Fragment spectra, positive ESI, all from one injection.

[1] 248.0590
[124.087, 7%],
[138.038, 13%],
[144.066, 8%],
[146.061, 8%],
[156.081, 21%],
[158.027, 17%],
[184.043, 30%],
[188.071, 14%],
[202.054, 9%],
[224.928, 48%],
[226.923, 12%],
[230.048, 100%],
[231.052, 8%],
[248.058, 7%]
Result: Best ion formula, uncertain: C9H14NO5S+. RT 1.8 min.
Peak assignments: 138.038 C7H8NS+ | 144.066 C6H10NO3+ | 146.061 C9H8NO+ | 158.027 C6H8NO2S+ | 184.043 C8H10NO2S+ | 202.054 C8H12NO3S+ | 230.048 C9H12NO4S+ | 248.058 precursor

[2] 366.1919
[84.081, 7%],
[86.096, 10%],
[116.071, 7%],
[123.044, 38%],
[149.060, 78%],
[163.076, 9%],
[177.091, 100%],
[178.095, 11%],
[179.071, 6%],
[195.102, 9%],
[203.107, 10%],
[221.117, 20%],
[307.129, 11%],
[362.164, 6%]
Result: Best ion formula, uncertain: C19H28NO6+. RT 2.9 min.
Peak assignments: 84.081 C5H10N+ | 86.096 C5H12N+ | 116.071 C5H10NO2+ | 123.044 C7H7O2+ | 149.060 C9H9O2+ | 163.076 C10H11O2+ | 177.091 C11H13O2+ | 179.071 C10H11O3+ | 195.102 C11H15O3+ | 203.107 C13H15O2+ | 221.117 C13H17O3+

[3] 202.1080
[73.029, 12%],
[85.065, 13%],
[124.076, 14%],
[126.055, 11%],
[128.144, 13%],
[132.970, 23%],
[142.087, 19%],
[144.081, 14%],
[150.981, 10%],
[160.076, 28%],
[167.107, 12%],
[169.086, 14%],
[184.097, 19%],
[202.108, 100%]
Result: Best ion formula, uncertain: C9H16NO4+. This ion alone may not settle the call. RT 2.4 min.

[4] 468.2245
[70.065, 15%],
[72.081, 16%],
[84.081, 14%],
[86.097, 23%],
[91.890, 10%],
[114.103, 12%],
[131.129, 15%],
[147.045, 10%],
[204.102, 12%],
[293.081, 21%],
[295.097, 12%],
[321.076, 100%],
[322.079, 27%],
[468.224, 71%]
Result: Best ion formula, uncertain: C24H30N5O5+. RT 2.7 min.
Peak assignments: 70.065 C4H8N+ | 72.081 C4H10N+ | 84.081 C5H10N+ | 86.097 C5H12N+ | 114.103 C5H12N3+ | 131.129 C5H15N4+ | 147.045 C9H7O2+ | 204.102 C12H14NO2+ | 293.081 C18H13O4+ | 295.097 C18H15O4+ | 321.076 C19H13O5+ | 468.224 precursor

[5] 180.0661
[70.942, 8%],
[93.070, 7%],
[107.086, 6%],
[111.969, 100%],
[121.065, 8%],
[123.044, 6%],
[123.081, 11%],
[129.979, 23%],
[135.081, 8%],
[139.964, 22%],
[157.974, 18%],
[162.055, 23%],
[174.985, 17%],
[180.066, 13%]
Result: Composition C9H10NO3+; not identified further. This scan alone may not settle the call. Much of the strong signal is not assigned to this ion. RT 2.3 min.

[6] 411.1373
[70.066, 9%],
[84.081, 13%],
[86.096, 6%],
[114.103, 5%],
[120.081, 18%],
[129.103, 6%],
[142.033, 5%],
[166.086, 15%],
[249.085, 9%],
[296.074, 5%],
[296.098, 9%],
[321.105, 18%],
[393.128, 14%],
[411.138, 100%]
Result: Mass differences fit H2O to 393.128, C6H10O5 to 249.085. Fragments with one fitting formula: 129.103 C6H13N2O+, 120.081 C8H10N+, 114.103 C5H12N3+, 86.096 C5H12N+, 84.081 C5H10N+, 70.066 C4H8N+. No formula scored well. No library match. RT 0.5 min.

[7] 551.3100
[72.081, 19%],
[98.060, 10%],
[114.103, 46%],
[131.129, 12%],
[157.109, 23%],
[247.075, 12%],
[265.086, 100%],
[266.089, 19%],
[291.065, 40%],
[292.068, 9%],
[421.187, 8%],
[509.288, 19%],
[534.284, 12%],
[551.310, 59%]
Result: Tentatively Hordatine A, NC(N)=NCCCCNC(=O)C=Cc1ccc2c(c1)C(C(=O)NCCCCN=C(N)N)C(c1ccc(O)cc1)O2 (C28H38N8O4, [M+H]+). Likely class: 2-arylbenzofuran flavonoids. RT 2.5 min.
Peak assignments: 72.081 C4H10N+ | 98.060 C5H8NO+ | 114.103 C5H12N3+ | 131.129 C5H15N4+ | 157.109 C6H13N4O+ | 247.075 C17H11O2+ | 265.086 C17H13O3+ | 291.065 C18H11O4+ | 421.187 C23H25N4O4+ | 509.288 C27H37N6O4+ | 534.284 C28H36N7O4+ | 551.310 precursor
Candidates for C28H38N8O4 [M+H]+, with the chance of each: Hordatine A, NC(N)=NCCCCNC(=O)C=Cc1ccc2c(c1)C(C(=O)NCCCCN=C(N)N)C(c1ccc(O)cc1)O2 64% | NNC=NCCCCNC(=O)C=Cc1ccc2c(c1)C(C(=O)NCCCCN=CNN)C(c1ccc(O)cc1)O2 4% | other 32%

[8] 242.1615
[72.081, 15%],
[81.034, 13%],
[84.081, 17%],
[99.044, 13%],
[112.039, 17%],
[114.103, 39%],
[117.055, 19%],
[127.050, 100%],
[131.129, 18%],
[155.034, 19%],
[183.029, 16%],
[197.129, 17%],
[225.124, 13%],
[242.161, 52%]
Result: Fragments with one fitting formula: 131.129 C5H15N4+, 127.050 C5H7N2O2+, 114.103 C5H12N3+, 84.081 C5H10N+, 72.081 C4H10N+. No formula scored well. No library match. RT 0.5 min.

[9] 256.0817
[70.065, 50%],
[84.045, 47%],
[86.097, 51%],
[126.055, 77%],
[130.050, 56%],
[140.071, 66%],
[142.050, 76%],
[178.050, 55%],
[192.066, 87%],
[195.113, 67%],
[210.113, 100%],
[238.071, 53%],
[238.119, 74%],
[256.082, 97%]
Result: Likely formula C11H13NO6 ([M+H]+, ion C11H14NO6+). RT 0.6 min.
Peak assignments: 70.065 C4H8N+ | 84.045 C4H6NO+ | 126.055 C6H8NO2+ | 130.050 C5H8NO3+ | 140.071 C7H10NO2+ | 142.050 C6H8NO3+ | 178.050 C9H8NO3+ | 192.066 C10H10NO3+ | 238.071 C11H12NO5+ | 256.082 precursor

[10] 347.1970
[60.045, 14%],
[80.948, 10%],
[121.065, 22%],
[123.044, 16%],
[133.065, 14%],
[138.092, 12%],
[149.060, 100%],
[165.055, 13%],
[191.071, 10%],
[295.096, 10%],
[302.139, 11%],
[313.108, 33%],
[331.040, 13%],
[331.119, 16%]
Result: Best ion formula, uncertain: C19H27N2O4+. RT 2.9 min.
Peak assignments: 60.045 C2H6NO+ | 121.065 C8H9O+ | 123.044 C7H7O2+ | 133.065 C9H9O+ | 138.092 C8H12NO+ | 149.060 C9H9O2+ | 165.055 C9H9O3+ | 191.071 C11H11O3+ | 302.139 C17H20NO4+

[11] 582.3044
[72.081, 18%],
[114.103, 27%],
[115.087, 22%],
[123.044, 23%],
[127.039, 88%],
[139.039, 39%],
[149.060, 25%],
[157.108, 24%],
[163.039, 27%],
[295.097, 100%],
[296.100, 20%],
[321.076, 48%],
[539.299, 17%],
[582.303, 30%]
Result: Likely formula C29H39N7O6 ([M+H]+, ion C29H40N7O6+). This scan alone may not settle the call. RT 2.8 min.
Peak assignments: 72.081 C4H10N+ | 114.103 C5H12N3+ | 115.087 C5H11N2O+ | 123.044 C7H7O2+ | 127.039 C6H7O3+ | 139.039 C7H7O3+ | 149.060 C9H9O2+ | 157.108 C6H13N4O+ | 163.039 C9H7O3+ | 295.097 C18H15O4+ | 321.076 C19H13O5+ | 539.299 C28H39N6O5+ | 582.303 precursor
Candidates for C29H39N7O6 [M+H]+, with the chance of each: COc1cc(C2Oc3ccc(C=CC(=O)NCCCCNC(N)=O)cc3C2C(=O)NCCCCNC(=N)N)ccc1O (in silico) 12% | other 88%

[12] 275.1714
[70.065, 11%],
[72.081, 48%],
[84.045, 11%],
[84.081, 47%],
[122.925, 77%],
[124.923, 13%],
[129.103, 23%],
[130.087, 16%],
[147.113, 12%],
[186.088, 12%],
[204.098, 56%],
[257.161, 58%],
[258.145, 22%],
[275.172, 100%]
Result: Likely formula C11H22N4O4 ([M+H]+, ion C11H23N4O4+). RT 0.2 min.
Peak assignments: 70.065 C4H8N+ | 72.081 C4H10N+ | 84.045 C4H6NO+ | 84.081 C5H10N+ | 129.103 C6H13N2O+ | 130.087 C6H12NO2+ | 147.113 C6H15N2O2+ | 186.088 C7H12N3O3+ | 204.098 C7H14N3O4+ | 257.161 C11H21N4O3+ | 258.145 C11H20N3O4+ | 275.172 precursor
Candidates for C11H22N4O4 [M+H]+, with the chance of each: N=C(NCCCCN)NC(CCCC(=O)O)C(=O)O 24% | other 76%

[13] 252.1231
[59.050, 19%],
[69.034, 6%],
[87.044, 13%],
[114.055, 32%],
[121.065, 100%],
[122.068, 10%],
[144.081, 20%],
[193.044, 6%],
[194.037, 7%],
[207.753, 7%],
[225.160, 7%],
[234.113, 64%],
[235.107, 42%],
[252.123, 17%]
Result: Likely formula C13H17NO4 ([M+H]+, ion C13H18NO4+). RT 2.7 min.
Peak assignments: 59.050 C3H7O+ | 69.034 C4H5O+ | 87.044 C4H7O2+ | 114.055 C5H8NO2+ | 121.065 C8H9O+ | 144.081 C10H10N+ | 234.113 C13H16NO3+ | 252.123 precursor

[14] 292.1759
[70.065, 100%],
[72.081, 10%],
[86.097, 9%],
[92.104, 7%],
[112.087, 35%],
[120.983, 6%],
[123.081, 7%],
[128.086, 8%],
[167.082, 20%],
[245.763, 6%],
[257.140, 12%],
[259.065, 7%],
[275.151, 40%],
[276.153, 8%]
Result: Best ion formula, uncertain: C13H26NO6+. RT 1.0 min.
Peak assignments: 70.065 C4H8N+ | 72.081 C4H10N+ | 86.097 C5H12N+ | 123.081 C8H11O+

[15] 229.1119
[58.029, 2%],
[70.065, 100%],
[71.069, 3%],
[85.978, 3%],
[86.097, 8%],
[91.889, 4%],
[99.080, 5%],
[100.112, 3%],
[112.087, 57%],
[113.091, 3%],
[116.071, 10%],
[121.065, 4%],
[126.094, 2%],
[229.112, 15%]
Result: Candidate ion formulas, none certain: C9H17N4OS+ (68% of fragment height). Top candidate: [M+H]+ of C9H16N4OS. If C9H17N4OS+: peaks explained: 112.087 C5H10N3+, 99.080 C6H11O+, 86.097 C5H12N+, 70.065 C4H8N+. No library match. RT 1.9 min.

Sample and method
Species: Homo sapiens
Acquired on: Q Exactive
Preparation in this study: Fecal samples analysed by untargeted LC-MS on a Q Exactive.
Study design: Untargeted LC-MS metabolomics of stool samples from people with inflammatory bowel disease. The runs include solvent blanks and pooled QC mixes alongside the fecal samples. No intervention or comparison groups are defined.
Material: feces
Clinical group: inflammatory bowel disease
Study: IBD Stool Samples Metabolomics
